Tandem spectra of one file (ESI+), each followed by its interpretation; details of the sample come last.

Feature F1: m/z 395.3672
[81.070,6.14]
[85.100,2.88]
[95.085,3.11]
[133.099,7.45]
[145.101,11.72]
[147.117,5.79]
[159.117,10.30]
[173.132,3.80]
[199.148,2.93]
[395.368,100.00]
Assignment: Tentative composition C29H47+. Confidence 0.88. Observed at 418 s.
Possible structures (probability): 19% Ikshusterol, CCC(CCC(C)C1CCC2C3C(O)C=C4CC(O)CCC4(C)C3CCC12C)C(C)C as [M+H-2H2O]+; 4% Stigmast-4-ene-3,6-diol, CCC(CCC(C)C1CCC2C3CC(O)C4=CC(O)CCC4(C)C3CCC12C)C(C)C as [M+H-2H2O]+; 4% CCC(CCC(C)C1CCC2C3C=CC4=CC=CCC4(C)C3CCC12C)C(C)C as [M+H]+; 73% other
Peak assignments: 81.070 C6H9+; 85.100 C6H13+; 95.085 C7H11+; 145.101 C11H13+; 147.117 C11H15+; 159.117 C12H15+; 173.132 C13H17+; 199.148 C15H19+; 395.368 C29H47+ (precursor)

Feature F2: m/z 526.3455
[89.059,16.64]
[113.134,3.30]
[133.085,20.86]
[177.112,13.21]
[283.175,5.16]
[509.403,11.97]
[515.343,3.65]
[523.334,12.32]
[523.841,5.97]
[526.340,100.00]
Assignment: Low-mass fragments fit 133.085 C6H13O3+, 89.059 C4H9O2+. Formula: undetermined. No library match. Observed at 405 s.

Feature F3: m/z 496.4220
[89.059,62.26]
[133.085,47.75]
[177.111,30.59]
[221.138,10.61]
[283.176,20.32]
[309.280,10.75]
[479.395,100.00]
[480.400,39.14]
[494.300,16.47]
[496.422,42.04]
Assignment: Tentative composition C26H58NO7+. This scan alone may not settle the call. Observed at 428 s.

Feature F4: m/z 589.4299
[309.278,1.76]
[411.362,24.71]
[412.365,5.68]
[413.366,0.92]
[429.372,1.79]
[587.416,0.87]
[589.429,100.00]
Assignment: Tentative composition C30H62NaO9+. Another ion of the same compound would help confirm this. Observed at 424 s.

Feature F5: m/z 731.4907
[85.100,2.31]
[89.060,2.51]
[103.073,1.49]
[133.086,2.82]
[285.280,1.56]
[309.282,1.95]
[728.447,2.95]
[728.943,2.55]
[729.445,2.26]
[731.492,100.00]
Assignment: Low-mass fragments fit 133.086 C6H13O3+, 85.100 C6H13+. Formula: undetermined. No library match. Observed at 433 s.

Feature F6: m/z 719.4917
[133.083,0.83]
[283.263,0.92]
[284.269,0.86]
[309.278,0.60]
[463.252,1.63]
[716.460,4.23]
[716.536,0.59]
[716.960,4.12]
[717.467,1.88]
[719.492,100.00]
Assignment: Tentative composition C36H72NaO12+. Observed at 441 s.

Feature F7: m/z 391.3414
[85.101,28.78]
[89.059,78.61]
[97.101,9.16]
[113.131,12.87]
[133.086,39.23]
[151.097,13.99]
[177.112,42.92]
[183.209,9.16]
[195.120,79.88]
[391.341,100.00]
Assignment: C22H47O5+; most likely C22H46O5 as [M+H]+. No structure assigned. This scan alone may not settle the call. Confidence 0.77. Observed at 432 s.
Possible structures for C22H46O5 [M+H]+ (probability): 27% 2-[2-[2-(2-tetradecoxyethoxy)ethoxy]ethoxy]ethanol, CCCCCCCCCCCCCCOCCOCCOCCOCCO; 5% 2-[2-[2-(2-tetradecan-6-yloxyethoxy)ethoxy]ethoxy]ethanol, CCCCCCCCC(CCCCC)OCCOCCOCCOCCO; 5% 1-[2-[2-[2-(2-hexoxyethoxy)ethoxy]ethoxy]ethoxy]octane, CCCCCCCCOCCOCCOCCOCCOCCCCCC; 4% 1-[2-[2-[2-(2-heptoxyethoxy)ethoxy]ethoxy]ethoxy]heptane, CCCCCCCOCCOCCOCCOCCOCCCCCCC; 3% 2-[2-[2-(2-tetradecan-4-yloxyethoxy)ethoxy]ethoxy]ethanol, CCCCCCCCCCC(CCC)OCCOCCOCCOCCO; 56% other
Peak assignments: 85.101 C6H13+; 97.101 C7H13+; 183.209 C13H27+; 391.341 C22H47O5+ (precursor)

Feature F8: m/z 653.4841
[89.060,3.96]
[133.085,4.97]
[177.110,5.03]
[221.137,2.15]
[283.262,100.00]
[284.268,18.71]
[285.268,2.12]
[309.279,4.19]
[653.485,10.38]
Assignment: Tentatively CCCCCCCCCCCCCCCC(=O)OCCOCCOCCOCCOCCOCCOCCOCCOCCO or a related isomer (C34H68O11, [M+H]+). Confidence 0.64. Observed at 440 s.
Possible structures for C34H68O11 [M+H]+ (probability): 64% CCCCCCCCCCCCCCCC(=O)OCCOCCOCCOCCOCCOCCOCCOCCOCCO; 36% other
Peak assignments: 133.085 C6H13O3+; 283.262 C18H35O2+; 653.485 C34H69O11+ (precursor)

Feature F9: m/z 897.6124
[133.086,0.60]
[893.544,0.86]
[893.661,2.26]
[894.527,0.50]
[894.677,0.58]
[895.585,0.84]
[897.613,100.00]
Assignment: Tentative composition C44H90NaO16+. Another ion of the same compound would help confirm this. Observed at 410 s.

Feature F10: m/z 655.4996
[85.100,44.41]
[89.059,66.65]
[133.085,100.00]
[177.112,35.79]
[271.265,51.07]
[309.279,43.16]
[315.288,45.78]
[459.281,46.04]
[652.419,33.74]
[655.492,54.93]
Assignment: C34H71O11+; most likely C34H70O11 as [M+H]+. No structure assigned. Confidence 0.79. Observed at 417 s.
Peak assignments: 85.100 C6H13+; 89.059 C4H9O2+; 133.085 C6H13O3+; 177.112 C8H17O4+; 309.279 C20H37O2+; 315.288 C19H39O3+; 655.492 C34H71O11+ (precursor)

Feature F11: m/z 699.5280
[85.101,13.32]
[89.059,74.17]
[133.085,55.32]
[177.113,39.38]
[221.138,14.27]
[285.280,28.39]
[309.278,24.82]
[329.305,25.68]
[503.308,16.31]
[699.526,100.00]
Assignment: Tentative composition C36H75O12+. This scan alone may not settle the call. Observed at 422 s.

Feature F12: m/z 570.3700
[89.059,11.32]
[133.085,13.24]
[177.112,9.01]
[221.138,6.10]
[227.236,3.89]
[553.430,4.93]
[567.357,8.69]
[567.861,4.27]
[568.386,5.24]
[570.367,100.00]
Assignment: Low-mass fragments fit 89.059 C4H9O2+. Formula: undetermined. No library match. Observed at 404 s.

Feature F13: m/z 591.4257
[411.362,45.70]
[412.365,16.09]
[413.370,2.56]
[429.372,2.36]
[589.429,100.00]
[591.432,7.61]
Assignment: C35H59O7+; most likely C35H58O7 as [M+H]+. No structure assigned. Some main peaks are unassigned, so the spectrum may be mixed. Observed at 424 s.

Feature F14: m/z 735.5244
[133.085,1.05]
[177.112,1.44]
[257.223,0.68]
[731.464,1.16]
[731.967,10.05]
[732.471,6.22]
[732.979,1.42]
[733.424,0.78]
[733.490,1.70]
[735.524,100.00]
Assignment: Tentative composition C37H76NaO12+. Another ion of the same compound would help confirm this. Observed at 407 s.

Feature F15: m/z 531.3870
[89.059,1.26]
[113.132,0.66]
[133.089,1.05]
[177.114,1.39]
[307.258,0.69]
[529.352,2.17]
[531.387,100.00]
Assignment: Composition C27H56NaO8+; not identified further. Another ion of the same compound would help confirm this. Observed at 399 s.

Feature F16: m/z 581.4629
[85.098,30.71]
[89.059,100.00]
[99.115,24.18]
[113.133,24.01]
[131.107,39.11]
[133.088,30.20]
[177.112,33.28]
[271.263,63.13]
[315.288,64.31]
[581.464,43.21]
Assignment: Tentative composition C31H65O9+. This scan alone may not settle the call. Observed at 432 s.

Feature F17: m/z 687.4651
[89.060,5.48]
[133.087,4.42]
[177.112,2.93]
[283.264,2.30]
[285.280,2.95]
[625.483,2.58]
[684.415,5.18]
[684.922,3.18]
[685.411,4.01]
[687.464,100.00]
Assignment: Low-mass fragments fit 89.060 C4H9O2+. Formula: undetermined. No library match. Observed at 433 s.

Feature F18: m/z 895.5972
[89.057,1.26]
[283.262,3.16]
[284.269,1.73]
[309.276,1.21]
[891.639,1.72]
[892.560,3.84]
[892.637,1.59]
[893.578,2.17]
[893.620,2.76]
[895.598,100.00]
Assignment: Tentative composition C44H88NaO16+. Another ion of the same compound would help confirm this. Observed at 435 s.

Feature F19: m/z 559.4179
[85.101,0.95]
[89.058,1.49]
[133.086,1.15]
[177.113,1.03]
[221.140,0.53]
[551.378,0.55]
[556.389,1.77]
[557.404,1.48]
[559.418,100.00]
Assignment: Tentative composition C29H60NaO8+. This scan alone may not settle the call. Observed at 433 s.

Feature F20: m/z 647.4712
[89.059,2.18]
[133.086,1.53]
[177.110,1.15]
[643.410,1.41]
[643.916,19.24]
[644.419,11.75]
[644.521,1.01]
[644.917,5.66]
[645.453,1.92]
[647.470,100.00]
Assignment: Low-mass fragments fit 133.086 C6H13O3+, 89.059 C4H9O2+. Formula: undetermined. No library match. Observed at 410 s.

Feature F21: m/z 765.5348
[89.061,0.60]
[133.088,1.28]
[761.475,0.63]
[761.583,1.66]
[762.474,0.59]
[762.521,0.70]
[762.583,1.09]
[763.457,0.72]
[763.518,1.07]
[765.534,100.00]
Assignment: Tentative composition C38H78NaO13+. Another ion of the same compound would help confirm this. Observed at 406 s.

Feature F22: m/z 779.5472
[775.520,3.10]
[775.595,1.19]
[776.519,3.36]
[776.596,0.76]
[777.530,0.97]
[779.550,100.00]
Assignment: Tentative composition C39H80NaO13+. Another ion of the same compound would help confirm this. Observed at 426 s.

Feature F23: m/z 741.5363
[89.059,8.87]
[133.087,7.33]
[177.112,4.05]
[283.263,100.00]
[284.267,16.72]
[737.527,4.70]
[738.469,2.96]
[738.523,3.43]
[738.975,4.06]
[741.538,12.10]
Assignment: Tentatively CCCCCCCCCCCCCCCC(=O)OCCOCCOCCOCCOCCOCCOCCOCCOCCOCCOCCO or a related isomer (C38H76O13, [M+H]+). Confidence 0.67. Observed at 439 s.
Possible structures for C38H76O13 [M+H]+ (probability): 67% CCCCCCCCCCCCCCCC(=O)OCCOCCOCCOCCOCCOCCOCCOCCOCCOCCOCCO; 33% other
Peak assignments: 89.059 C4H9O2+; 177.112 C8H17O4+; 283.263 C18H35O2+; 741.538 C38H77O13+ (precursor)

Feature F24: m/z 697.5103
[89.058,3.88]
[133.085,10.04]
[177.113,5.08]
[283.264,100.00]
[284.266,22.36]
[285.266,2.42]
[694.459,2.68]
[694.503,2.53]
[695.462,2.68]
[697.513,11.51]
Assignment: Tentative composition C36H73O12+. Another ion of the same compound would help confirm this. Observed at 440 s.

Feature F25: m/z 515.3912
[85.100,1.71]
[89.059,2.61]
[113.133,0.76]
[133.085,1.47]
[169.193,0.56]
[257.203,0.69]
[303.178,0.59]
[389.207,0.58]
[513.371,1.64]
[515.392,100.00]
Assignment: Tentative composition C27H56NaO7+. This scan alone may not settle the call. Observed at 435 s.

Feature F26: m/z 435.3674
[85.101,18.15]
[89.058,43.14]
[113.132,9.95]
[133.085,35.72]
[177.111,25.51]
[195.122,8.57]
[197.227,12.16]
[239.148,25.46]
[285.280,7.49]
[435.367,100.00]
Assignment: C24H51O6+; most likely C24H50O6 as [M+H]+. No structure assigned. This scan alone may not settle the call. Confidence 0.73. Observed at 430 s.
Possible structures for C24H50O6 [M+H]+ (probability): 34% CCCCCCCCCCCCCCOCCOCCOCCOCCOCCO; 17% CCCCCCCCOCCOCCOCCOCCOCCOCCCCCC; 4% CCCCCCCCCCOCCOCCOCCOCCOCCOCCCC; 4% CCCCCCCOCCOCCOCCOCCOCCOCCCCCCC; 41% other
Peak assignments: 85.101 C6H13+; 113.132 C8H17+; 195.122 C8H19O5+; 239.148 C10H23O6+; 435.367 C24H51O6+ (precursor)

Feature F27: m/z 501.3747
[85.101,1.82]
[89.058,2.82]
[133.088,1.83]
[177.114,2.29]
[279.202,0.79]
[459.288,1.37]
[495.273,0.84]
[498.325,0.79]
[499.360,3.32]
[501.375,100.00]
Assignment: Tentative composition C26H54NaO7+. This scan alone may not settle the call. Observed at 401 s.

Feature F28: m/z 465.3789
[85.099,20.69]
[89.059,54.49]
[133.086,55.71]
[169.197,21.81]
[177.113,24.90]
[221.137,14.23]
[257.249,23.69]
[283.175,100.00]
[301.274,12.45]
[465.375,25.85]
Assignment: C25H53O7+; most likely C25H52O7 as [M+H]+. No structure assigned. This scan alone may not settle the call. Confidence 0.86. Observed at 402 s.
Possible structures for C25H52O7 [M+H]+ (probability): 11% CCCCCCCCCCOCC(C)OCC(C)OCC(C)OCCOCCOCCO (in silico); 89% other
Peak assignments: 283.175 C12H27O7+; 301.274 C18H37O3+; 465.375 C25H53O7+ (precursor)

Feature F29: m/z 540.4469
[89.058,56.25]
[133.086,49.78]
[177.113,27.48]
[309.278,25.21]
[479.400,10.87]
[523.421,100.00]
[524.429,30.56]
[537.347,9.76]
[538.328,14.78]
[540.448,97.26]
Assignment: Low-mass fragments fit 133.086 C6H13O3+. Formula: undetermined. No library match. Observed at 426 s.

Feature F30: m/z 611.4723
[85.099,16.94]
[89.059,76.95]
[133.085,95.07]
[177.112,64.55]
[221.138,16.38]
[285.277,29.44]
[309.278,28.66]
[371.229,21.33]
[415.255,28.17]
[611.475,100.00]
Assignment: Low-mass fragments fit 133.085 C6H13O3+, 89.059 C4H9O2+. Formula: undetermined. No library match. Observed at 424 s.

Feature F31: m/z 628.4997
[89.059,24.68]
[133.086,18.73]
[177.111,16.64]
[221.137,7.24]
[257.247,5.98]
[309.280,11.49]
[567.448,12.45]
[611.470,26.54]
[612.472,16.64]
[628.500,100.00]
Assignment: Composition C32H70NO10+; not identified further. This scan alone may not settle the call. Observed at 425 s.

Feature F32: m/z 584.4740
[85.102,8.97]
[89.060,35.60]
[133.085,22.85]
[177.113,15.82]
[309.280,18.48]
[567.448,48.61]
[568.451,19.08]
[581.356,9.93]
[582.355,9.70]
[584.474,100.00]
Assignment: Tentative composition C30H66NO9+. This scan alone may not settle the call. Observed at 425 s.

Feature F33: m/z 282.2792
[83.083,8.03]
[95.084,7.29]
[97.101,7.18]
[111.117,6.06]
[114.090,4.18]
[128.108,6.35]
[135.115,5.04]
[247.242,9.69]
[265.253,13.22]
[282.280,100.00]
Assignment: Mass differences fit NH3 to 265.253, H2O + NH3 to 247.242. Low-mass fragments fit 111.117 C8H15+, 97.101 C7H13+. Formula: undetermined. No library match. Observed at 423 s.

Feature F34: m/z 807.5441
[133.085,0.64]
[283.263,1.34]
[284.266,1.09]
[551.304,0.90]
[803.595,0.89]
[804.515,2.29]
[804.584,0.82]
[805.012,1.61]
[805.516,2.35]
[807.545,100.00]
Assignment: Tentative composition C40H80NaO14+. Another ion of the same compound would help confirm this. Observed at 436 s.
